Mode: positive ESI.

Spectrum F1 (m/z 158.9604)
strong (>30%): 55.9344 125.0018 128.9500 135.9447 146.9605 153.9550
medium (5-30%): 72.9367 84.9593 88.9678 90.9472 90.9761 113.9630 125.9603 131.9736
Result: Reads as inorganic or metal-containing ion. (p = 0.80). RT = 5.6 min

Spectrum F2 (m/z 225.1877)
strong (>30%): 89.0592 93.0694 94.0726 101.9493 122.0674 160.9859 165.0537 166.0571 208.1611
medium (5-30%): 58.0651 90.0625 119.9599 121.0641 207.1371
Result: The ion is C10H26NO4+. What was isolated is the M+1 isotope of that ion. RT = 5.2 min

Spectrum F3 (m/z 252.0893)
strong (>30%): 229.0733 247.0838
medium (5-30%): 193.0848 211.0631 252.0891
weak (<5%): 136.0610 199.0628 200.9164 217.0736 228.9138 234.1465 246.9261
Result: Reads as metal adduct ion. (p = 0.76). RT = 5.5 min

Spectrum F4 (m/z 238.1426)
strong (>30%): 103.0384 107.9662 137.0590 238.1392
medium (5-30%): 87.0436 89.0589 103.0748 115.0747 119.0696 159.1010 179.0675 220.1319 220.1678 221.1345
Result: Ion C13H20NO3+, likely [M+H]+ of C13H19NO3; structure open. (p = 0.75). RT = 5.3 min.
Peak formulas, by exact mass: 220.1319 C13H18NO2+ (loss of H2O) | 159.1010 C8H15O3+ (loss of C5H5N) | 137.0590 C8H9O2+ | 119.0696 C5H11O3+ | 115.0747 C6H11O2+ | 103.0748 C5H11O2+ | 103.0384 C4H7O3+ | 87.0436 C4H7O2+

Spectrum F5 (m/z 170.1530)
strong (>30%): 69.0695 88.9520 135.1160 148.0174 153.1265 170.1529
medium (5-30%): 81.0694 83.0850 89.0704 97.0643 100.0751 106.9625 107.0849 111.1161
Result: Ion C10H20NO+, likely [M+H]+ of C10H19NO; structure open. (p = 0.82). RT = 5.4 min.
Peak formulas, by exact mass: 170.1529 C10H20NO+ precursor | 153.1265 C10H17O+ (loss of NH3) | 135.1160 C10H15+ (loss of H2O + NH3) | 111.1161 C8H15+ (loss of C2H5NO) | 107.0849 C8H11+ (loss of C2H9NO) | 100.0751 C5H10NO+ (loss of C5H10) | 97.0643 C6H9O+ (loss of C4H11N) | 83.0850 C6H11+ (loss of C4H9NO) | 81.0694 C6H9+ (loss of C4H11NO) | 69.0695 C5H9+

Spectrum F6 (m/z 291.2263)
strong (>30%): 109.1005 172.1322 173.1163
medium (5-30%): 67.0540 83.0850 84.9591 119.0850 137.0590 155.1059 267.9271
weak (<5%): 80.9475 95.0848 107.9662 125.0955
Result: Low-mass fragments fit 173.1163 C9H17O3+, 172.1322 C9H18NO2+, 83.0850 C6H11+, 67.0540 C5H7+. Candidate ion formulas, none certain: C14H31N2O4+ (77% of fragment height). RT = 5.2 min

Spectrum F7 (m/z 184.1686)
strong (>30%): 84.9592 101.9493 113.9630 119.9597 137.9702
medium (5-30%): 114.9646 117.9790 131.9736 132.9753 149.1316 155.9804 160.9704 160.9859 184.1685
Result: The ion is C11H22NO+. Some main peaks are unassigned, so the spectrum may be mixed. RT = 5.6 min

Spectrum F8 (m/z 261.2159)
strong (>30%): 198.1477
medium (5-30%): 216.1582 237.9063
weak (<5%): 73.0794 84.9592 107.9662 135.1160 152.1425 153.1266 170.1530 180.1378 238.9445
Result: Ion C13H29N2O3+, likely [M+NH4]+ of C13H25NO3; structure open. (p = 0.71). RT = 5.4 min.
Candidates for C13H25NO3 [M+NH4]+, with the chance of each: CN(C)C(=O)CCCCCCCCCC(=O)O (in silico), p=0.17 | 11-(ethylamino)-11-oxoundecanoic acid, CCNC(=O)CCCCCCCCCC(=O)O, p=0.05 | none of these, p=0.78
Peak formulas, by exact mass: 216.1582 C11H22NO3+ (loss of C2H7N) | 198.1477 C11H20NO2+ (loss of C2H9NO) | 135.1160 C10H15+

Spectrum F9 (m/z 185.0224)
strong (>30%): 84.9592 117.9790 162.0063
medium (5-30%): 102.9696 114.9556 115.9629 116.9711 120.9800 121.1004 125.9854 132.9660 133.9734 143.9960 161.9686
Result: Reads as inorganic or metal-containing ion. (p = 0.80). RT = 5.3 min

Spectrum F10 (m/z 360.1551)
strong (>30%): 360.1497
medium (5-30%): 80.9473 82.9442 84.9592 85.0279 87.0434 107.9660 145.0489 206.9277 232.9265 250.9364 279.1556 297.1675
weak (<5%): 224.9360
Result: Low-mass fragments fit 145.0489 C6H9O4+, 87.0434 C4H7O2+, 85.0279 C4H5O2+. RT = 5.7 min

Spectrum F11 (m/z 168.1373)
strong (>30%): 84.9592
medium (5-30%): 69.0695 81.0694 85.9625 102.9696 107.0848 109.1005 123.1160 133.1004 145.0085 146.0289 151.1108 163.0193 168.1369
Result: The ion is C10H18NO+. Some main peaks are unassigned, so the spectrum may be mixed. RT = 5.6 min

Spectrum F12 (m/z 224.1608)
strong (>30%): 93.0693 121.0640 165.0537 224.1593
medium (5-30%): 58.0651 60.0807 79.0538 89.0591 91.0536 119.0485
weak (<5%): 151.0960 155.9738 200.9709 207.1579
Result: The ion is C11H23NNaO2+. This ion alone may not settle the call. RT = 5.6 min

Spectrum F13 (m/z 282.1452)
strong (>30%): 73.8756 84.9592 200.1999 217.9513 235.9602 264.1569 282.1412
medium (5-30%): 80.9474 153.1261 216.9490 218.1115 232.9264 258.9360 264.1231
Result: Low-mass fragments fit 153.1261 C10H17O+. RT = 5.5 min

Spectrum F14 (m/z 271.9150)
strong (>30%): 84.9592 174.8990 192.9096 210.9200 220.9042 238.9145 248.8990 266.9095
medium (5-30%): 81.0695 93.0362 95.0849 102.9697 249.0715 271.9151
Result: Reads as inorganic or metal-containing ion. (p = 0.80). RT = 5.5 min

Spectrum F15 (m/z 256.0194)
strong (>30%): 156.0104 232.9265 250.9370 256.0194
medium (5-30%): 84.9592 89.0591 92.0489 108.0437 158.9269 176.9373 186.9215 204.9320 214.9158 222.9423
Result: [M+H]+ of C9H9N3O2S2: Sulfathiazole, Nc1ccc(S(=O)(=O)Nc2nccs2)cc1, or an isomer much like it. Some main peaks are unassigned, so the spectrum may be mixed. RT = 5.6 min

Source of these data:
Method: laboratory 30
Run type: pooled QC
Dataset: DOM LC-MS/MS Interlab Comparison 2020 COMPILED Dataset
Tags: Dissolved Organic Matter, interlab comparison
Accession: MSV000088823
